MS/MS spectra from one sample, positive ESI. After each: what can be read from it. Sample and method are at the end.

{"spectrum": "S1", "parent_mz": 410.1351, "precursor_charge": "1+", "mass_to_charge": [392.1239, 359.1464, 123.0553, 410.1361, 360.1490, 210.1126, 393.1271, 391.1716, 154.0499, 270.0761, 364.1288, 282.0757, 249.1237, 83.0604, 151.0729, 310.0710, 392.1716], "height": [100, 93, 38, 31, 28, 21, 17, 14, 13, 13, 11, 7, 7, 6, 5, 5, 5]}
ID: Precursor loses H2O to 392.1239, CH2O2 to 364.1288. Small ions: 154.0499 C7H8NO3+, 123.0553 C6H7N2O+, 83.0604 C4H7N2+. tR 3.8 min.

{"spectrum": "S2", "parent_mz": 365.0653, "precursor_charge": "1+", "mass_to_charge": [365.0653, 305.0442, 319.0598, 303.0647, 329.2108, 347.0547, 321.1691, 189.1638, 109.1012, 347.2210, 123.0440, 141.0546, 306.0475, 221.1167, 321.0756, 121.1012, 119.0856, 311.2003], "height": [100, 22, 16, 5, 5, 3, 3, 3, 3, 3, 3, 3, 2, 2, 2, 2, 2, 2], "annotation": ["precursor", "", "C19H11O5+ (loss of CH2O2)", "C19H11O4+ (loss of CH2O3)", "", "C20H11O6+ (loss of H2O)", "", "", "", "", "", "", "", "", "C19H13O5+ (loss of CO2)", "", "", ""]}
ID: Ion C20H13O7+, likely [M+H]+ of C20H12O7; structure open. tR 3.8 min.

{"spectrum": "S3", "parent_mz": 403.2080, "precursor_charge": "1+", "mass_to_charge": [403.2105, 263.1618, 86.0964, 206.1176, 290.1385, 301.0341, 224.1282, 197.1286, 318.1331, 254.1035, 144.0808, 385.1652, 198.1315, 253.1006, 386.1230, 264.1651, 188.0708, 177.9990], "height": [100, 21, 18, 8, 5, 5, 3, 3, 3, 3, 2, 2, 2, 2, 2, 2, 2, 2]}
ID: Small ions: 144.0808 C10H10N+, 86.0964 C5H12N+. tR 3.8 min.

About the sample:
Sample origin: Alternaria
MS platform: Q Exactive
Sample metadata: material: fungal culture extract; time: 3 weeks; extract: ethyl acetate; method: C18 reverse phase, positive ESI, Q Exactive
Study: Chemical and Genetic Fungal Diversity
